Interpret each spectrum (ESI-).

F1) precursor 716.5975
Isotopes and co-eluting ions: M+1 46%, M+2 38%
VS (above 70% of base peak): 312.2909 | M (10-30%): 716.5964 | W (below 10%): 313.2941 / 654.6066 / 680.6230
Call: Best ion formula, uncertain: C42H83ClNO5-. This ion alone may not settle the call. Confidence 0.73. Observed at 10.9 min.
Fragment ions: 312.2909 = C19H38NO2-; 680.6230 = C42H82NO5- loss of HCl; 716.5964 = C42H83ClNO5- (precursor)

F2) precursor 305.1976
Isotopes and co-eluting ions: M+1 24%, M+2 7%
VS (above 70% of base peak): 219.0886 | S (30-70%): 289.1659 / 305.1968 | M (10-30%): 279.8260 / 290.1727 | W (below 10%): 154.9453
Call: Best ion formula, uncertain: C15H29O6-. This scan alone may not settle the call. Observed at 10.8 min.

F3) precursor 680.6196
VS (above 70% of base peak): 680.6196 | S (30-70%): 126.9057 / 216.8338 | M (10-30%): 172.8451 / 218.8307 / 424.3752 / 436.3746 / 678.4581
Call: Best ion formula, uncertain: C42H82NO5-. This scan alone may not settle the call. Some main peaks are unassigned, so the spectrum may be mixed. The spectrum may be mixed. Observed at 11.1 min.

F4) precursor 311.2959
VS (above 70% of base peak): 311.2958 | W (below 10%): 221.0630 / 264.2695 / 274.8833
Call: Ion formula C20H39O2-; adduct and structure open. This scan alone may not settle the call. Observed at 11.0 min.

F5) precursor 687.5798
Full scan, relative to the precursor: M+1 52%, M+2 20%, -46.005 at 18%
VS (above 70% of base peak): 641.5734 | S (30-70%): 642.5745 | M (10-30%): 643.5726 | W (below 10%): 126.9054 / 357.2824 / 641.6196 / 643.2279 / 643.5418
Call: Likely inorganic or metal-containing ion. Confidence 0.80. Observed at 11.2 min.

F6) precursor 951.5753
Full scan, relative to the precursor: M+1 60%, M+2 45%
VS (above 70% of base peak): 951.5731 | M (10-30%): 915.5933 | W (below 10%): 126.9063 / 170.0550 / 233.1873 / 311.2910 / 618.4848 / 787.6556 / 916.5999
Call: Best ion formula, uncertain: C56H84ClO10-. This ion alone may not settle the call. Observed at 11.0 min.

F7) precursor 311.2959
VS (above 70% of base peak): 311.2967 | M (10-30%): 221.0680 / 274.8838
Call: Ion formula C20H39O2-; adduct and structure open. This scan alone may not settle the call. Observed at 11.0 min.

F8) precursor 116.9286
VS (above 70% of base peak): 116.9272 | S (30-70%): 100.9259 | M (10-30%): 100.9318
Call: Likely inorganic or metal-containing ion. This scan alone may not settle the call. Confidence 0.78. Observed at 10.9 min.

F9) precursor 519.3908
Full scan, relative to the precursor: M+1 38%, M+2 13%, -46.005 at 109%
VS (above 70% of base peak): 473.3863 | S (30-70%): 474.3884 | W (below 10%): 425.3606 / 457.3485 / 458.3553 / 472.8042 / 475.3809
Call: Best ion formula, uncertain: C28H55O8-. This scan alone may not settle the call. Confidence 0.80. Observed at 11.0 min.
Fragment ions: 473.3863 = C27H53O6- loss of CH2O2

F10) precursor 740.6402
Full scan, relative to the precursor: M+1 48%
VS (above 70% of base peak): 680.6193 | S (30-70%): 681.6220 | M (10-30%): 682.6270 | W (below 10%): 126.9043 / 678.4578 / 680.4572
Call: Best ion formula, uncertain: C44H86NO7-. This ion alone may not settle the call. Confidence 0.70. Observed at 11.1 min.
Fragment ions: 680.6193 = C42H82NO5- loss of C2H4O2

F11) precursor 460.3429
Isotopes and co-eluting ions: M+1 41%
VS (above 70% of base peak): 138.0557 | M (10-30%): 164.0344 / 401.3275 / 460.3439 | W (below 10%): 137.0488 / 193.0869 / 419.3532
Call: Best ion formula, uncertain: C28H46NO4-. Confidence 0.54. Observed at 11.2 min.
Fragment ions: 138.0557 = C7H8NO2-; 164.0344 = C8H6NO3-; 193.0869 = C11H13O3-; 460.3439 = C28H46NO4- (precursor)
Structure candidates for C28H47NO4 [M-H]-, most likely first: CC(=CCOC(=O)CCC1=C(C)C(O)=NC1=O)CCCC(C)CCCC(C)CCCC(C)C 45%; not listed 55%

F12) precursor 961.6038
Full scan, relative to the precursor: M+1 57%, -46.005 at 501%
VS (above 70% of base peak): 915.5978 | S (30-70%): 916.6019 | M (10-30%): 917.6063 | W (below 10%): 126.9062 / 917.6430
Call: Best ion formula, uncertain: C50H90O15P-. Confidence 0.59. Observed at 11.0 min.
Fragment ions: 915.5978 = C49H88O13P- loss of CH2O2; 916.6019 = C49H89O13P-•

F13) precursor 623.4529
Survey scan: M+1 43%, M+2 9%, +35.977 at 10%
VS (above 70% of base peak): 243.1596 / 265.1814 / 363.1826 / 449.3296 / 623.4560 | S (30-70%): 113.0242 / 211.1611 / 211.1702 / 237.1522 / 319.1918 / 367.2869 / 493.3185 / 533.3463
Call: Ion C36H63O8-, likely [M-H]- of C36H64O8; structure open. Confidence 0.82. Observed at 11.1 min.
Fragment ions: 113.0242 = C5H5O3-; 211.1702 = C13H23O2-; 243.1596 = C13H23O4-; 265.1814 = C16H25O3-; 319.1918 = C19H27O4-; 367.2869 = C22H39O4-; 493.3185 = C28H45O7-; 623.4560 = C36H63O8- (precursor)

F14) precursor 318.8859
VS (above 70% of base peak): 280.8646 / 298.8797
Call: Likely inorganic or metal-containing ion. This scan alone may not settle the call. Confidence 0.78. Observed at 11.6 min.

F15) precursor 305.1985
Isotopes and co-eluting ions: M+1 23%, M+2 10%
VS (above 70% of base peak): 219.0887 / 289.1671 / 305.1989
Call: Best ion formula, uncertain: C15H29O6-. This scan alone may not settle the call. Observed at 10.8 min.

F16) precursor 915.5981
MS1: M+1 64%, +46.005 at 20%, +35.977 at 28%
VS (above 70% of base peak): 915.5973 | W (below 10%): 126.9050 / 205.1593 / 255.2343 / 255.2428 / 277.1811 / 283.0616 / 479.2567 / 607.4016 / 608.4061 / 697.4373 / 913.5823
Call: Best ion formula, uncertain: C56H83O10-. This scan alone may not settle the call. Observed at 11.0 min.

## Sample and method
Source: Asparagopsis taxiformis
Instrument: Bruker timsTOF
Material: gametophyte thalli
Sampling year: 2021
Time: Fall
This injection: sample source: sample; chromatography: Reversed phase; Phenomenex Kinetex C18 (50 x 2.1mm,1.7um); fractiontype: B'
Project: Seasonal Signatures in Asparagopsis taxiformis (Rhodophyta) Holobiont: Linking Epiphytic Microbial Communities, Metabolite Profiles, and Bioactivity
